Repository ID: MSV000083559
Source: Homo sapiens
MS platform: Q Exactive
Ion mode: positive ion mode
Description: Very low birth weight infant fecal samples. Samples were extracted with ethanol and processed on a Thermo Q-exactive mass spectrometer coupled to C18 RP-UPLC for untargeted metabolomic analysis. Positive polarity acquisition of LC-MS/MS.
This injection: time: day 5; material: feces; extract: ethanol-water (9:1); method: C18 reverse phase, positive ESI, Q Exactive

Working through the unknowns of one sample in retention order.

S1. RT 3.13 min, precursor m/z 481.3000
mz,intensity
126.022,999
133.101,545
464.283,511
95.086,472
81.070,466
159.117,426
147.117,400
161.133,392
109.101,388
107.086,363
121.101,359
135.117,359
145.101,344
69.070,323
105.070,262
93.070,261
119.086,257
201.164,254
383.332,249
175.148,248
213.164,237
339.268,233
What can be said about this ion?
Low-mass fragments fit 161.133 C12H17+, 159.117 C12H15+, 147.117 C11H15+, 145.101 C11H13+, 135.117 C10H15+, 133.101 C10H13+, 121.101 C9H13+, 119.086 C9H11+, 109.101 C8H13+, 107.086 C8H11+, 105.070 C8H9+, 95.086 C7H11+, 93.070 C7H9+, 81.070 C6H9+, 69.070 C5H9+.

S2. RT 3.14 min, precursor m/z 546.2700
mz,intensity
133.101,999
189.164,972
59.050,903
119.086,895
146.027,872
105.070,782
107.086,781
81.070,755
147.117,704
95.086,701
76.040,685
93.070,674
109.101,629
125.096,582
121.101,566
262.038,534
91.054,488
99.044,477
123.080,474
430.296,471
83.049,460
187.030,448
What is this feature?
Ion formula probably C29H40NO9+. The call may need more than this one scan. Confidence 0.54.
Assigned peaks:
430.296: C26H40NO4+
189.164: C14H21+
147.117: C11H15+
133.101: C10H13+
125.096: C8H13O+
123.080: C8H11O+
121.101: C9H13+
119.086: C9H11+
109.101: C8H13+
107.086: C8H11+
105.070: C8H9+
99.044: C5H7O2+
95.086: C7H11+
93.070: C7H9+
91.054: C7H7+
83.049: C5H7O+
81.070: C6H9+
76.040: C2H6NO2+
59.050: C3H7O+

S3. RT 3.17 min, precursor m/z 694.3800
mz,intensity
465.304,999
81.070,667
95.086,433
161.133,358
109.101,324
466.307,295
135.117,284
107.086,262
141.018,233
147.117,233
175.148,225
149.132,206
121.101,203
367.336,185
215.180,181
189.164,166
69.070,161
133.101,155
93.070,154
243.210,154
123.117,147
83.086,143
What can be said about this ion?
Low-mass fragments fit 161.133 C12H17+, 149.132 C11H17+, 147.117 C11H15+, 135.117 C10H15+, 133.101 C10H13+, 123.117 C9H15+, 121.101 C9H13+, 109.101 C8H13+, 107.086 C8H11+, 95.086 C7H11+, 93.070 C7H9+, 83.086 C6H11+, 81.070 C6H9+, 69.070 C5H9+. Formula candidates: C36H56NO12+, score 0.15.

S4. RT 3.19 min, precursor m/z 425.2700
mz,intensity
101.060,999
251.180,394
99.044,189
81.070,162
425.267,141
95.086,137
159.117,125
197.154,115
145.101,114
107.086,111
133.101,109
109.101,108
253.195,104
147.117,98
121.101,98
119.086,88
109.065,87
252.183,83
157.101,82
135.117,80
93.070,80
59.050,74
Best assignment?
Formula candidates: C27H37O4+, score 0.85. Top candidate: [M+H]+ of C27H36O4. If C27H37O4+: fragments: 253.195 C19H25+, 251.180 C19H23+, 197.154 C12H21O2+, 159.117 C12H15+, 157.101 C12H13+, 147.117 C11H15+, 145.101 C11H13+, 135.117 C10H15+, 133.101 C10H13+, 121.101 C9H13+, 119.086 C9H11+, 109.101 C8H13+, 109.065 C7H9O+, 107.086 C8H11+, 101.060 C5H9O2+, 99.044 C5H7O2+, 95.086 C7H11+, 93.070 C7H9+, 81.070 C6H9+, 59.050 C3H7O+.

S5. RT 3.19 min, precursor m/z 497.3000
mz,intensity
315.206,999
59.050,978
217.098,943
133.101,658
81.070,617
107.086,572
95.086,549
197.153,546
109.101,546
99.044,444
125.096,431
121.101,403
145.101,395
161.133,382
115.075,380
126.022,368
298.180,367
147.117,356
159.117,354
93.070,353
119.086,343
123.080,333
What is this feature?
Low-mass fragments fit 161.133 C12H17+, 159.117 C12H15+, 147.117 C11H15+, 145.101 C11H13+, 133.101 C10H13+, 121.101 C9H13+, 119.086 C9H11+, 109.101 C8H13+, 107.086 C8H11+, 95.086 C7H11+, 93.070 C7H9+, 81.070 C6H9+, 59.050 C3H7O+. Formula candidates: C29H41N2O5+, score 0.11.

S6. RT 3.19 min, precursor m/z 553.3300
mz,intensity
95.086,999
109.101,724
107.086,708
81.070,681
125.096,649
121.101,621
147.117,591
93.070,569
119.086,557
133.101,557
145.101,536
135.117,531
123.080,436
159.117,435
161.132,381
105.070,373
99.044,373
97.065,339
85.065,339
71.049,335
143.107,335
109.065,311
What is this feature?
Ion formula probably C29H49N2O6S+. This scan alone may not settle the call. Confidence 0.70.
Assigned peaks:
161.132: C12H17+
159.117: C12H15+
147.117: C11H15+
145.101: C11H13+
143.107: C8H15O2+
135.117: C10H15+
133.101: C10H13+
125.096: C8H13O+
123.080: C8H11O+
121.101: C9H13+
119.086: C9H11+
109.101: C8H13+
109.065: C7H9O+
107.086: C8H11+
105.070: C8H9+
99.044: C5H7O2+
97.065: C6H9O+
95.086: C7H11+
93.070: C7H9+
85.065: C5H9O+
81.070: C6H9+
71.049: C4H7O+

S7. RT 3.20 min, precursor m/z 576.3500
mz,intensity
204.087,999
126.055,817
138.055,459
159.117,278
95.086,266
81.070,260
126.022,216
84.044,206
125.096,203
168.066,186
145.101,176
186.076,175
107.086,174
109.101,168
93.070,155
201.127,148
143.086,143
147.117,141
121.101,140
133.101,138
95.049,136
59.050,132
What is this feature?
Low-mass fragments fit 159.117 C12H15+, 147.117 C11H15+, 145.101 C11H13+, 143.086 C11H11+, 133.101 C10H13+, 121.101 C9H13+, 109.101 C8H13+, 107.086 C8H11+, 95.086 C7H11+, 93.070 C7H9+, 84.044 C4H6NO+, 81.070 C6H9+, 59.050 C3H7O+.

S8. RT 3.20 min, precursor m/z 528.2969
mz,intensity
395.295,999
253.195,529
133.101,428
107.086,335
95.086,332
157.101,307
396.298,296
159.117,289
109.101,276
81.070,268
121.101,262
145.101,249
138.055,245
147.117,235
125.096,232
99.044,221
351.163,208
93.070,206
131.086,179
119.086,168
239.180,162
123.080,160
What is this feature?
Low-mass fragments fit 159.117 C12H15+, 157.101 C12H13+, 147.117 C11H15+, 145.101 C11H13+, 133.101 C10H13+, 131.086 C10H11+, 121.101 C9H13+, 119.086 C9H11+, 109.101 C8H13+, 107.086 C8H11+, 95.086 C7H11+, 93.070 C7H9+, 81.070 C6H9+. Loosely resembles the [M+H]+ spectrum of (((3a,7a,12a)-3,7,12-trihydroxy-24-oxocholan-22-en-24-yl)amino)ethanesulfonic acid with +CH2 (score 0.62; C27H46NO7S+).

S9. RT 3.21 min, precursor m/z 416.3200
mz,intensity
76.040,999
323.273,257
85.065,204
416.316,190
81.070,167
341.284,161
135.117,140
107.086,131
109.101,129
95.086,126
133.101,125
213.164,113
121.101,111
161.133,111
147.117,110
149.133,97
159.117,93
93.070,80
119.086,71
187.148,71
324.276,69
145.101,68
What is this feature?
Likely Glycolithocholic acid, CC(CCC(=O)NCC(=O)O)C1CCC2C3CCC4CC(O)CCC4(C)C3CCC12C (C26H43NO4, [M+H-H2O]+). Likely class: Steroids and steroid derivatives. Confidence 0.82.
Ranked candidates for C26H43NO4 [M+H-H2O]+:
Glycolithocholic acid, CC(CCC(=O)NCC(=O)O)C1CCC2C3CCC4CC(O)CCC4(C)C3CCC12C (82%)
none of these (18%)
Assigned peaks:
416.316: C26H42NO3+ (precursor)
341.284: C24H37O+ (loss of C2H5NO2)
323.273: C24H35+ (loss of C2H7NO3)
213.164: C16H21+
187.148: C14H19+
161.133: C12H17+
159.117: C12H15+
149.133: C11H17+
147.117: C11H15+
145.101: C11H13+
135.117: C10H15+
133.101: C10H13+
121.101: C9H13+
119.086: C9H11+
109.101: C8H13+
107.086: C8H11+
95.086: C7H11+
93.070: C7H9+
85.065: C5H9O+
81.070: C6H9+
76.040: C2H6NO2+

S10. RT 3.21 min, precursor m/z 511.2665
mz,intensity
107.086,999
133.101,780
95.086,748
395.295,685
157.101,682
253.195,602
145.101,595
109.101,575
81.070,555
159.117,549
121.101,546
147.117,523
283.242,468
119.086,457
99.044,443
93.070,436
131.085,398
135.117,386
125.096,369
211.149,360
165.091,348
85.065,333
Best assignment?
Low-mass fragments fit 159.117 C12H15+, 157.101 C12H13+, 147.117 C11H15+, 145.101 C11H13+, 135.117 C10H15+, 133.101 C10H13+, 131.085 C10H11+, 121.101 C9H13+, 119.086 C9H11+, 109.101 C8H13+, 107.086 C8H11+, 95.086 C7H11+, 93.070 C7H9+, 81.070 C6H9+.

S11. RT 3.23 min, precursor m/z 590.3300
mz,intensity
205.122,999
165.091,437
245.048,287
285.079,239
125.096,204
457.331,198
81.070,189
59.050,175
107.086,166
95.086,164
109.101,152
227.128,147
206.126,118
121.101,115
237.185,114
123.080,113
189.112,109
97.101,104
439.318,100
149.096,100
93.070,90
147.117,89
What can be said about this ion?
Low-mass fragments fit 147.117 C11H15+, 121.101 C9H13+, 109.101 C8H13+, 107.086 C8H11+, 97.101 C7H13+, 95.086 C7H11+, 93.070 C7H9+, 81.070 C6H9+, 59.050 C3H7O+.

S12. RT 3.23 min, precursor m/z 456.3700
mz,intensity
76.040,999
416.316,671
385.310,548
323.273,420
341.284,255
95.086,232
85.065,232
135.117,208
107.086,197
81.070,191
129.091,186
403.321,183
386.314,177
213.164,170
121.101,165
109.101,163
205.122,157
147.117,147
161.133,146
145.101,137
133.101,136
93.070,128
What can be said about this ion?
Ion formula probably C26H50NO5+. This scan alone may not settle the call. Confidence 0.81.
Assigned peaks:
403.321: C26H43O3+ (loss of 2 H2O + NH3)
385.310: C26H41O2+ (loss of H9NO3)
341.284: C24H37O+
323.273: C24H35+
213.164: C16H21+
205.122: C13H17O2+
161.133: C12H17+
147.117: C11H15+
145.101: C11H13+
135.117: C10H15+
133.101: C10H13+
129.091: C7H13O2+
121.101: C9H13+
109.101: C8H13+
107.086: C8H11+
95.086: C7H11+
93.070: C7H9+
85.065: C5H9O+
81.070: C6H9+

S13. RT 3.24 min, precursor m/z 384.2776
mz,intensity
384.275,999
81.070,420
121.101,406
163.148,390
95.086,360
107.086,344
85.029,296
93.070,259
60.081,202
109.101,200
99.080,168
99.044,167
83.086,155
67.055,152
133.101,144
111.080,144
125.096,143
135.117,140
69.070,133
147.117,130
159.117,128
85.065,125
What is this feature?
Ion formula probably C21H38NO5+. This ion alone may not settle the call. Confidence 0.80.
Assigned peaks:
384.275: C21H38NO5+ (precursor)
163.148: C12H19+
159.117: C12H15+
147.117: C11H15+
135.117: C10H15+
133.101: C10H13+
125.096: C8H13O+
121.101: C9H13+
111.080: C7H11O+
109.101: C8H13+
107.086: C8H11+
99.080: C6H11O+
99.044: C5H7O2+
95.086: C7H11+
93.070: C7H9+
85.065: C5H9O+
85.029: C4H5O2+
83.086: C6H11+
81.070: C6H9+
69.070: C5H9+
67.055: C5H7+
60.081: C3H10N+

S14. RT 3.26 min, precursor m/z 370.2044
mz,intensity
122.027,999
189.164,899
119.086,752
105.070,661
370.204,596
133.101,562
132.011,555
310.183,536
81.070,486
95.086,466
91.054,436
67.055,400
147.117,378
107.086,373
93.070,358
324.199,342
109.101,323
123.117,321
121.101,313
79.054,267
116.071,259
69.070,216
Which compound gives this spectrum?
Likely formula C19H31NO4S ([M+H]+, ion C19H32NO4S+). Confidence 0.89.
Ranked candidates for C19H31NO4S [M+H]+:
CCCCCCCC=CC=CC=CC(CC(=O)O)SCC(N)C(=O)O (in silico) (14%)
none of these (86%)
Assigned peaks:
370.204: C19H32NO4S+ (precursor)
324.199: C18H30NO2S+ (loss of CH2O2)
310.183: C17H28NO2S+ (loss of C2H4O2)
189.164: C14H21+
147.117: C11H15+
133.101: C10H13+
132.011: C4H6NO2S+
123.117: C9H15+
122.027: C3H8NO2S+
121.101: C9H13+
119.086: C9H11+
116.071: C5H10NO2+
109.101: C8H13+
107.086: C8H11+
105.070: C8H9+
95.086: C7H11+
93.070: C7H9+
91.054: C7H7+
81.070: C6H9+
79.054: C6H7+
69.070: C5H9+
67.055: C5H7+

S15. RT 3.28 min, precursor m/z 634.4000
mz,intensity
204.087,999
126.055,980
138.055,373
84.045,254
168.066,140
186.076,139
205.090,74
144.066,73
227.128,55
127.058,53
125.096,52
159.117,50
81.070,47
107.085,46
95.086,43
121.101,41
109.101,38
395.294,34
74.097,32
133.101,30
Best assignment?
Low-mass fragments fit 159.117 C12H15+, 144.066 C6H10NO3+, 84.045 C4H6NO+.
